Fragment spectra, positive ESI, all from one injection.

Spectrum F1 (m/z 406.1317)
60.0559 27
70.0653 135 C4H8N+
72.0809 28 C4H10N+
74.0601 21 C3H8NO+
81.0336 93 C5H5O+
82.0652 26 C5H8N+
84.0443 42 C4H6NO+
84.0807 338 C5H10N+
97.0283 25 C5H5O2+
99.0438 28 C5H7O2+
102.0552 20 C4H8NO2+
105.1108 20
110.0710 41
115.0860 22
116.0705 91 C5H10NO2+
126.0549 105 C6H8NO2+
128.0704 25 C6H10NO2+
129.1020 122
130.0858 106 C6H12NO2+
136.0750 20 C8H10NO+
142.0860 26 C7H12NO2+
156.0759 27
169.0970 26
184.0445 37 C4H10NO7+
203.0518 71 C6H12NaO6+
203.1026 29
204.0875 27
225.1229 38
226.0689 83 C8H13NNaO5+ (loss of C6H12O6)
240.2144 21
244.0789 45 C8H15NNaO6+ (loss of C6H10O5)
305.1962 24
313.8827 25
322.1735 24
388.1198 30 C14H23NNaO10+ (loss of H2O)
406.1311 999 precursor
What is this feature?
Tentative composition C14H25NNaO11+. Likely class: Organooxygen compounds. A better scan would help confirm this. RT = 19 s.
Possible structures for C14H25NO11 [M+Na]+ (probability): Glycan Lacto-N-biose, CC(=O)NC1C(O)OC(CO)C(O)C1OC1OC(CO)C(O)C(O)C1O 8% | GlcNAcbeta1-3Galbeta, CC(=O)NC1C(OC2C(O)C(O)OC(CO)C2O)OC(CO)C(O)C1O 4% | beta-GalNAc-(1->4)-Gal, CC(=O)NC1C(OC2C(CO)OC(O)C(O)C2O)OC(CO)C(O)C1O 3% | something else 85%

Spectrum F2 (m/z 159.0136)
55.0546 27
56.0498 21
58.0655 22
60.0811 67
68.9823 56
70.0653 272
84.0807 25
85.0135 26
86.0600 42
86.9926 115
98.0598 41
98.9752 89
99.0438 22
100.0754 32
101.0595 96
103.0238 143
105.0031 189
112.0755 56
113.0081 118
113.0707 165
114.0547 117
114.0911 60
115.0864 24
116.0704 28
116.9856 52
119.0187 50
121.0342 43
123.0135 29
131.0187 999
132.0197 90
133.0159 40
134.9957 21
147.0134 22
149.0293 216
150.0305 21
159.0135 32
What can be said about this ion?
Precursor loses CO to 131.0187, CH2O2 to 113.0081. Formula: undetermined. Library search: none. RT = 20 s

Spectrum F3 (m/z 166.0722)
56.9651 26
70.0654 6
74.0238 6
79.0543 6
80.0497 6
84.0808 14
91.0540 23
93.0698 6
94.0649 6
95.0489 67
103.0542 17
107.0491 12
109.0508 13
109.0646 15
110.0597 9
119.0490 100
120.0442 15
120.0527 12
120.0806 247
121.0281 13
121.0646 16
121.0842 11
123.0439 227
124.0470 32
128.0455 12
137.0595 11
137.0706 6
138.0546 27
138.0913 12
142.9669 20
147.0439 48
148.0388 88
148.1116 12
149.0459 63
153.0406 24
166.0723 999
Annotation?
Tentative composition C6H8N5O+. The call may need more than this one scan. RT = 27 s

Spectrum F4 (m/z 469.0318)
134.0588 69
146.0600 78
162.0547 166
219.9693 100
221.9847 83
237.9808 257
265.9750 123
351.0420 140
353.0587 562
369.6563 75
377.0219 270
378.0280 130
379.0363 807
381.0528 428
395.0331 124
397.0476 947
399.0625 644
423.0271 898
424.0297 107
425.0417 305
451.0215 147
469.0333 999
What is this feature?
Precursor loses H2O to 451.0215, CO2 to 425.0417, CH2O2 to 423.0271, C2H2O3 to 395.0331. Candidate ion formulas, none certain: C21H13N2O9S+, score 0.32; C15H12F3N2O12+, score 0.18; C18H11F2N2O11+, score 0.17. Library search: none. RT = 98 s

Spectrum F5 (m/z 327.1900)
70.0656 191 C4H8N+
72.0812 63 C4H10N+
84.0808 85 C5H10N+
89.0594 48 C4H9O2+
101.0597 70 C5H9O2+
110.0602 46 C6H8NO+
113.0638 39
130.0864 35 C6H12NO2+ (loss of C10H15NO3)
140.0316 60
163.0407 38
164.0931 272
164.1066 114 C10H14NO+ (loss of C6H13NO4)
192.1030 55
210.1119 551 C11H16NO3+ (loss of C5H11NO2)
220.0772 44
226.8114 39
265.1042 154
266.1078 79
266.7395 38
281.0143 36
309.1803 164 C16H25N2O4+ (loss of H2O)
327.1912 999 precursor
Annotation?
Tentative composition C16H27N2O5+. A better scan would help confirm this. RT = 139 s

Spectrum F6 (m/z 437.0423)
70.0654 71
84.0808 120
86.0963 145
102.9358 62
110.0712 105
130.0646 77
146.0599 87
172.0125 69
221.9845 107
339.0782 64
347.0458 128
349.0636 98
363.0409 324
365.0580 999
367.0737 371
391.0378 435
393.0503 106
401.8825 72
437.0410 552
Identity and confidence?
Precursor loses CH2O2 to 391.0378, C2H2O3 to 363.0409. Fragments with one fitting formula: 130.0646 C9H8N+, 110.0712 C5H8N3+, 86.0963 C5H12N+, 84.0808 C5H10N+, 70.0654 C4H8N+. Formula: undetermined. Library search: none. RT = 144 s

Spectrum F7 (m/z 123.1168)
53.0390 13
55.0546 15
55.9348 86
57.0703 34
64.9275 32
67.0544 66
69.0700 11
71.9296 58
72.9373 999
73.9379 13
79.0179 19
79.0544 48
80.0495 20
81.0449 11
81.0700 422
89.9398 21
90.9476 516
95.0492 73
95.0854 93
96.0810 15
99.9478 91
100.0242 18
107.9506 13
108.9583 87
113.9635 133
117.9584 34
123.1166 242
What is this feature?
The ion is C9H15+. A better scan would help confirm this. Some main peaks are unassigned, so the spectrum may be mixed. RT = 148 s

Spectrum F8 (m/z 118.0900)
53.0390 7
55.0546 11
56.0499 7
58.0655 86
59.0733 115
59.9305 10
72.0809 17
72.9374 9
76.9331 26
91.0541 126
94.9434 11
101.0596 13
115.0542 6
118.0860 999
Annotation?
Formula: undetermined. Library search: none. RT = 162 s

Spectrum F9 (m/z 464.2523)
70.0653 90 C4H8N+
72.0805 69 C4H10N+
86.0964 109 C5H12N+
116.0705 118 C5H10NO2+
120.0803 75 C8H10N+
146.9357 65
180.1021 58 C10H14NO2+
234.1239 67
264.2080 66 C17H28O2+•
431.9193 68
464.2500 999 precursor
What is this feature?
Ion C25H35N3NaO4+, likely [M+Na]+ of C25H35N3O4; structure open. Another ion of the same compound would help confirm this. RT = 168 s

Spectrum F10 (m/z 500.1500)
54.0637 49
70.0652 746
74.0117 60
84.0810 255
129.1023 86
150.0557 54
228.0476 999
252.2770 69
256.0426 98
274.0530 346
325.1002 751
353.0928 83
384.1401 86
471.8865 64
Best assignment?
Fragments with one fitting formula: 129.1023 C6H13N2O+, 84.0810 C5H10N+, 70.0652 C4H8N+. Possible markers: 84.0810 (lysine or pipecolate immonium), 70.0652 (proline immonium). Formula: undetermined. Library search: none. RT = 232 s

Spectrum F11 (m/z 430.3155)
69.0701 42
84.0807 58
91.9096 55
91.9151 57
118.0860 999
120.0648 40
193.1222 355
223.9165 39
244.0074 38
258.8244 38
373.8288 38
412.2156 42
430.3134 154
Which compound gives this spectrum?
Candidate ion formulas, none certain: C23H44NO6+, score 0.68. The first would be C23H43NO6 as [M+H]+. If C23H44NO6+: peaks explained: 193.1222 C12H17O2+, 118.0860 C5H12NO2+, 84.0807 C5H10N+, 69.0701 C5H9+. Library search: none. RT = 233 s

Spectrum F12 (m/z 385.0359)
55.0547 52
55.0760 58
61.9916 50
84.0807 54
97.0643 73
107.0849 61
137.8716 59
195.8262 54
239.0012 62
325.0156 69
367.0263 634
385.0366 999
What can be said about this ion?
Precursor loses H2O to 367.0263, C2H4O2 to 325.0156. Fragments with one fitting formula: 107.0849 C8H11+, 84.0807 C5H10N+, 55.0547 C4H7+. Candidate ion formulas, none certain: C14H14ClN4O5S+, score 0.15. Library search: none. RT = 234 s

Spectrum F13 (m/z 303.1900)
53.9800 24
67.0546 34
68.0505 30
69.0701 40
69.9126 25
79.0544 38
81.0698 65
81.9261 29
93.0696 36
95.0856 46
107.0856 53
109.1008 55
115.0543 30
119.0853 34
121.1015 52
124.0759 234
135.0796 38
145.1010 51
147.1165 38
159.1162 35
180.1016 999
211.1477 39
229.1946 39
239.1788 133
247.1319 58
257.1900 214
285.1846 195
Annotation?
Fragments with one fitting formula: 145.1010 C11H13+, 124.0759 C7H10NO+, 121.1015 C9H13+, 109.1008 C8H13+, 107.0856 C8H11+, 81.0698 C6H9+. Formula: undetermined. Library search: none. RT = 235 s

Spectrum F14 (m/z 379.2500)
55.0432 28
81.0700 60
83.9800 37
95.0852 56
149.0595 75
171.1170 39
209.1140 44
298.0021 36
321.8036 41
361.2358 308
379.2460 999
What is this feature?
Fragments with one fitting formula: 171.1170 C13H15+, 95.0852 C7H11+, 81.0700 C6H9+. Formula: undetermined. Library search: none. RT = 254 s

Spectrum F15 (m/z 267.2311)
67.0545 404 C5H7+
69.0698 40 C5H9+ (loss of C12H22O2)
79.0543 92 C6H7+ (loss of C11H24O2)
81.0699 343 C6H9+ (loss of C11H22O2)
83.0855 77 C6H11+ (loss of C11H20O2)
93.0698 119 C7H9+ (loss of C10H22O2)
95.0855 364 C7H11+ (loss of C10H20O2)
107.0853 121 C8H11+ (loss of C9H20O2)
109.1012 231 C8H13+ (loss of C9H18O2)
121.1007 105 C9H13+ (loss of C8H18O2)
135.1165 308 C10H15+ (loss of C7H16O2)
149.1327 90 C11H17+ (loss of C6H14O2)
167.1041 47
177.0916 52
192.0230 56
202.9601 64
205.1069 193
214.1109 331
223.1165 562
231.2103 66 C17H27+ (loss of 2 H2O)
232.1225 71
234.0776 50
249.1607 55
267.2311 999 precursor
Annotation?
The ion is C17H31O2+. RT = 294 s

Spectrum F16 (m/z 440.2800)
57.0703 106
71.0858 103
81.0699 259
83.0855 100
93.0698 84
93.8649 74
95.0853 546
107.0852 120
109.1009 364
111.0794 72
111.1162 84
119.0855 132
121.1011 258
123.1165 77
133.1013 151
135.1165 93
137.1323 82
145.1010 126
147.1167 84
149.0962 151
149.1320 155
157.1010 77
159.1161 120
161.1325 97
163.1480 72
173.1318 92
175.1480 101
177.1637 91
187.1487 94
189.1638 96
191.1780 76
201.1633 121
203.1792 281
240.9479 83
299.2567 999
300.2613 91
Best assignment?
Fragments with one fitting formula: 173.1318 C13H17+, 163.1480 C12H19+, 161.1325 C12H17+, 159.1161 C12H15+, 157.1010 C12H13+, 149.1320 C11H17+, 149.0962 C10H13O+, 147.1167 C11H15+, 145.1010 C11H13+, 137.1323 C10H17+, 135.1165 C10H15+, 133.1013 C10H13+, 123.1165 C9H15+, 121.1011 C9H13+, 119.0855 C9H11+, 111.1162 C8H15+, 109.1009 C8H13+, 107.0852 C8H11+, 95.0853 C7H11+, 93.0698 C7H9+, 83.0855 C6H11+, 81.0699 C6H9+, 71.0858 C5H11+, 57.0703 C4H9+. Candidate ion formulas, none certain: C27H38NO4+, score 0.47. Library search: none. RT = 343 s

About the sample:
Species: Mus musculus
MS platform: Q Exactive
Method: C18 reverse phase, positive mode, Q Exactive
Sleep: sleep deprivation
Strain: C57BL/6N
Extract: methanol-water (1:1)
Material: stool
Latitude and longitude as deposited: 42.06 N, 87.67 W
Time: pre sleep deprivation
Treatment: MV
Study: ONR Primary - Stool
